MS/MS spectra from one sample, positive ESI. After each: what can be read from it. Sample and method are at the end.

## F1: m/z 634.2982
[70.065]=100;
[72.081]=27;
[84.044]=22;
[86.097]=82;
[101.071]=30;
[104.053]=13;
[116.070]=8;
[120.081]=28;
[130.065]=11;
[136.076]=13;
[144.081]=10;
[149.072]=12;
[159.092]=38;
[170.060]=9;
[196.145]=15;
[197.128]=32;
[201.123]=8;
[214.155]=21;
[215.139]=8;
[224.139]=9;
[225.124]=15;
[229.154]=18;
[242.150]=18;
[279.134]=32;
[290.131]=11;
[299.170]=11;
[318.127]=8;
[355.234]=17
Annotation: Fragments with one fitting formula: 159.092 C10H11N2+, 144.081 C10H10N+, 130.065 C9H8N+, 116.070 C5H10NO2+, 101.071 C4H9N2O+, 86.097 C5H12N+, 84.044 C4H6NO+, 72.081 C4H10N+, 70.065 C4H8N+. No formula scored well. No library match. Eluted at 161 s.

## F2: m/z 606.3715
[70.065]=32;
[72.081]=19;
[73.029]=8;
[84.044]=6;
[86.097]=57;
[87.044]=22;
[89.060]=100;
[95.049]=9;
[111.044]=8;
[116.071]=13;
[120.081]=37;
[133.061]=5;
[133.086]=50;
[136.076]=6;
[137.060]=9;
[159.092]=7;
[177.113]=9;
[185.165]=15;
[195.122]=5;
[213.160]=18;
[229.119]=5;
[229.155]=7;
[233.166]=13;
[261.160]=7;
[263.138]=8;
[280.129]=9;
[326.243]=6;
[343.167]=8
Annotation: Fragments with one fitting formula: 159.092 C10H11N2+, 116.071 C5H10NO2+, 89.060 C4H9O2+, 87.044 C4H7O2+, 86.097 C5H12N+, 84.044 C4H6NO+, 73.029 C3H5O2+, 72.081 C4H10N+, 70.065 C4H8N+. No formula scored well. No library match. Eluted at 173 s.

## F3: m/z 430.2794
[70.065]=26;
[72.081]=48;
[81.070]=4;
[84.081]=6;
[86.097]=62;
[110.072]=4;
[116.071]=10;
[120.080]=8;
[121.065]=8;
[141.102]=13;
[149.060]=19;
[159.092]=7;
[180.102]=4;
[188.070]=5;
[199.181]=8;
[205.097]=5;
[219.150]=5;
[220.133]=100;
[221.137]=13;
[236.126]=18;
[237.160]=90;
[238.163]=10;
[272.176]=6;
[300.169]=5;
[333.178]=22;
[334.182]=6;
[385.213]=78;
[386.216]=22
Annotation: Fragments with one fitting formula: 159.092 C10H11N2+, 116.071 C5H10NO2+, 86.097 C5H12N+, 84.081 C5H10N+, 72.081 C4H10N+, 70.065 C4H8N+. No formula scored well. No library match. Eluted at 179 s.

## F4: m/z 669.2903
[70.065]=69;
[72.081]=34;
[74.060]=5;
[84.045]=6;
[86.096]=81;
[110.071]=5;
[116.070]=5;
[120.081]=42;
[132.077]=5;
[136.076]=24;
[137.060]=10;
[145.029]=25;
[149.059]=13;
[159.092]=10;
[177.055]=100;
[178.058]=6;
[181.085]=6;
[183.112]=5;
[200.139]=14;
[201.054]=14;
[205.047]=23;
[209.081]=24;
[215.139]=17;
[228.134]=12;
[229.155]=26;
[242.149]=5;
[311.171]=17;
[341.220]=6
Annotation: Fragments with one fitting formula: 159.092 C10H11N2+, 116.070 C5H10NO2+, 86.096 C5H12N+, 84.045 C4H6NO+, 72.081 C4H10N+, 70.065 C4H8N+. No formula scored well. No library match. Eluted at 182 s.

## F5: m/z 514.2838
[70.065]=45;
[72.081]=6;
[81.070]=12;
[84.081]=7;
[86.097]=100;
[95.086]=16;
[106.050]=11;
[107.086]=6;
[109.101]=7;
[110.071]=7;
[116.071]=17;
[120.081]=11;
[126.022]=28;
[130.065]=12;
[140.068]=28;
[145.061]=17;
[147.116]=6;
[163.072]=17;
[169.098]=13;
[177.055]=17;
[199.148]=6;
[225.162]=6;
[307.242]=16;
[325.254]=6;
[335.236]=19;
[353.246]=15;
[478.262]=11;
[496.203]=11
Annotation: Ion C26H44NO7S+, likely [M+H]+ of C26H43NO7S; structure open. Class: Steroids and steroid derivatives. A better scan would help confirm this. (p = 0.86). Eluted at 197 s.
Structure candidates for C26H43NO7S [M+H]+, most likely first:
  CC(CCC(=O)NCCS(=O)(=O)O)C1CCC2C3C(=O)C(O)C4CC(O)CCC4(C)C3CCC12C (in silico) 5%
  7-oxo-taurodeoxycholate, CC(CCC(=O)NCCS(=O)(=O)O)C1CCC2C3C(=O)CC4CC(O)CCC4(C)C3CC(O)C12C 5%
  not listed 90%
Peaks:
  70.065 C4H8N+
  72.081 C4H10N+
  81.070 C6H9+
  84.081 C5H10N+
  86.097 C5H12N+
  95.086 C7H11+
  106.050 C3H8NO3+
  107.086 C8H11+
  109.101 C8H13+
  116.071 C5H10NO2+
  126.022 C2H8NO3S+
  130.065 C9H8N+
  147.116 C11H15+
  177.055 C10H9O3+
  199.148 C15H19+
  225.162 C17H21+
  307.242 C23H31+
  335.236 C24H31O+
  353.246 C24H33O2+
  478.262 C26H40NO5S+

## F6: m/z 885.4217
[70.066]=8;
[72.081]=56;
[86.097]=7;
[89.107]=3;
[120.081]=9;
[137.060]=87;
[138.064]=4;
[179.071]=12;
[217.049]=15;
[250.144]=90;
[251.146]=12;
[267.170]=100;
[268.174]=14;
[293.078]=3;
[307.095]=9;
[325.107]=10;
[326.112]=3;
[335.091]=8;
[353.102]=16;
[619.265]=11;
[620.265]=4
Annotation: Fragments with one fitting formula: 86.097 C5H12N+, 72.081 C4H10N+, 70.066 C4H8N+. No formula scored well. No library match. Eluted at 217 s.

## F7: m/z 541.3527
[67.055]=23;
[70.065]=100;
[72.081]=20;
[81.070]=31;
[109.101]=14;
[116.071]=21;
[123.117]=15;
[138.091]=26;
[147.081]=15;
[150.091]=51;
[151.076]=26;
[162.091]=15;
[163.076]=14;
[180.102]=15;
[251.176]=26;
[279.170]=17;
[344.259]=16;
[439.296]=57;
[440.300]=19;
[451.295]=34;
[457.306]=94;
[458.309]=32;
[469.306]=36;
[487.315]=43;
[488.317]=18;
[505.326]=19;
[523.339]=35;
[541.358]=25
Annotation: Fragments with one fitting formula: 123.117 C9H15+, 116.071 C5H10NO2+, 109.101 C8H13+, 81.070 C6H9+, 72.081 C4H10N+, 70.065 C4H8N+, 67.055 C5H7+. No formula scored well. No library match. Eluted at 225 s.

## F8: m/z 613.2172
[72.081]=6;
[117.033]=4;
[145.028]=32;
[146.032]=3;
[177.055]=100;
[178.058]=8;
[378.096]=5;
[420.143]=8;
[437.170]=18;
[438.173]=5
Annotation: Ion formula probably C34H33N2O9+. (p = 0.63). Eluted at 241 s.
Peaks:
  72.081 C4H10N+
  145.028 C9H5O2+
  177.055 C10H9O3+
  378.096 C21H16NO6+
  420.143 C24H22NO6+
  437.170 C24H25N2O6+

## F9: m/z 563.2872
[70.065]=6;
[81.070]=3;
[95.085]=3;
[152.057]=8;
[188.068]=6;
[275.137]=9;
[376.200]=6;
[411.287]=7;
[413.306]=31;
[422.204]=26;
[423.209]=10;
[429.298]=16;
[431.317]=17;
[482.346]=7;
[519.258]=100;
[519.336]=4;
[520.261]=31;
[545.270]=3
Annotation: Ion formula probably C29H40N4NaO6+. This ion alone may not settle the call. (p = 0.64). Eluted at 244 s.
Peaks:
  70.065 C4H8N+
  188.068 C9H11NNaO2+
  422.204 C22H29N3NaO4+
  429.298 C26H38N4Na+

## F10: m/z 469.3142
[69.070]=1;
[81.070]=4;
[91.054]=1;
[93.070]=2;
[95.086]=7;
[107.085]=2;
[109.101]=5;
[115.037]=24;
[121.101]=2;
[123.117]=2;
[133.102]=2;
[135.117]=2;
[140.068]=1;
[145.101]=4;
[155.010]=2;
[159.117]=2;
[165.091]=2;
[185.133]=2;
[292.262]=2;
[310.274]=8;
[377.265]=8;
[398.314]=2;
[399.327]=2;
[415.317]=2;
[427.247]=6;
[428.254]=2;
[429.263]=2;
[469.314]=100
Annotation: Ion formula probably C26H45O7+. This ion alone may not settle the call. Eluted at 266 s.

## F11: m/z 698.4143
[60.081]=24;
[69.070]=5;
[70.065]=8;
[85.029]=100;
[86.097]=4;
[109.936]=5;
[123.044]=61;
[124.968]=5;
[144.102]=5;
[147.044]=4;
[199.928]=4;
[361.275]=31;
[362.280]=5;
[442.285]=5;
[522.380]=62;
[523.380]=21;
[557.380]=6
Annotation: Ion C36H60NO12+, likely [M+H]+ of C36H59NO12; structure open. (p = 0.75). Eluted at 267 s.
Peaks:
  60.081 C3H10N+
  69.070 C5H9+
  70.065 C4H8N+
  85.029 C4H5O2+
  86.097 C5H12N+
  123.044 C7H7O2+
  144.102 C7H14NO2+
  147.044 C9H7O2+
  361.275 C23H37O3+
  522.380 C30H52NO6+
  523.380 C34H51O4+

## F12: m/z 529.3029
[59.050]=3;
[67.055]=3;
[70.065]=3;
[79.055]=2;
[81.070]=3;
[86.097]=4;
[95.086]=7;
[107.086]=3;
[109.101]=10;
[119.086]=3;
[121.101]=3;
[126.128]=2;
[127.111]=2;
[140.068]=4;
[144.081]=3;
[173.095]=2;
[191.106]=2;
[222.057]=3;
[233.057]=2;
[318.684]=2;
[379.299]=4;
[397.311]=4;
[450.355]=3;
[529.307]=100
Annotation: Fragments with one fitting formula: 144.081 C10H10N+, 126.128 C8H16N+, 121.101 C9H13+, 119.086 C9H11+, 109.101 C8H13+, 107.086 C8H11+, 95.086 C7H11+, 86.097 C5H12N+, 81.070 C6H9+, 79.055 C6H7+, 70.065 C4H8N+, 67.055 C5H7+, 59.050 C3H7O+. No formula scored well. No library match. Eluted at 268 s.

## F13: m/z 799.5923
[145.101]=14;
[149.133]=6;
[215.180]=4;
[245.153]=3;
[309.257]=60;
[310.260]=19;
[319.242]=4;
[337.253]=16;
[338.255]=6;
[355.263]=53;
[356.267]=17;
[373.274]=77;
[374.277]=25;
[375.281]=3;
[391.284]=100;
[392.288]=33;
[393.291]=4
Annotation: Fragments with one fitting formula: 149.133 C11H17+, 145.101 C11H13+. No formula scored well. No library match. Eluted at 284 s.

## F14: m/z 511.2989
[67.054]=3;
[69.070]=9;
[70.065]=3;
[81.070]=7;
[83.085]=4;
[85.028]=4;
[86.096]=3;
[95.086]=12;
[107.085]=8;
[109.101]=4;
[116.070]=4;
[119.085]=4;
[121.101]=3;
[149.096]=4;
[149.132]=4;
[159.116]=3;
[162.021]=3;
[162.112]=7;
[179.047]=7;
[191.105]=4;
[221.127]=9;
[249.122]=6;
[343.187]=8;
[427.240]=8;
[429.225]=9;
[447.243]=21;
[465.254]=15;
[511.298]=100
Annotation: Fragments with one fitting formula: 149.132 C11H17+, 121.101 C9H13+, 119.085 C9H11+, 116.070 C5H10NO2+, 109.101 C8H13+, 107.085 C8H11+, 95.086 C7H11+, 86.096 C5H12N+, 85.028 C4H5O2+, 83.085 C6H11+, 81.070 C6H9+, 70.065 C4H8N+, 69.070 C5H9+, 67.054 C5H7+. No formula scored well. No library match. Eluted at 286 s.

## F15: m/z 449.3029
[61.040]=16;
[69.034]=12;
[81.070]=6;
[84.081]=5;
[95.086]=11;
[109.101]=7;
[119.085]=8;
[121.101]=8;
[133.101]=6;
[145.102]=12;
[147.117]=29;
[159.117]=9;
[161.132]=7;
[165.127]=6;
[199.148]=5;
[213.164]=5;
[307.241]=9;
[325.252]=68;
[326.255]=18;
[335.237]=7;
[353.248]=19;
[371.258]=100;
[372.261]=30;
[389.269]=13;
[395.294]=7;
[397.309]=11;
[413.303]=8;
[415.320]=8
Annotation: Ion formula probably C28H42NaO3+. This ion alone may not settle the call. (p = 0.67). Eluted at 289 s.
Peaks:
  69.034 C4H5O+
  81.070 C6H9+
  95.086 C7H11+
  109.101 C8H13+
  119.085 C9H11+
  121.101 C9H13+
  133.101 C10H13+
  145.102 C11H13+
  147.117 C11H15+
  159.117 C12H15+
  161.132 C12H17+
  165.127 C11H17O+
  199.148 C15H19+
  213.164 C16H21+
  335.237 C24H31O+
  353.248 C24H33O2+
  371.258 C24H35O3+

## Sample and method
Species: Mus musculus
Instrument: Q Exactive
Preparation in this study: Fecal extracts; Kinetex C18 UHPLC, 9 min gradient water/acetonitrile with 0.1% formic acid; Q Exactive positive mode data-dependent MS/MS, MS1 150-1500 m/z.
Study design: Male C57BL/6N mice were exposed to five days of sleep disruption followed by recovery sleep, and fecal metabolomes were compared with control mice at baseline and at days 2 and 4 of recovery. The study asks whether sleep disruption changes the fecal metabolome and microbiome.
Strain: C57BL/6N
Material: feces
Method: C18 UHPLC, Q Exactive, positive mode
Dataset: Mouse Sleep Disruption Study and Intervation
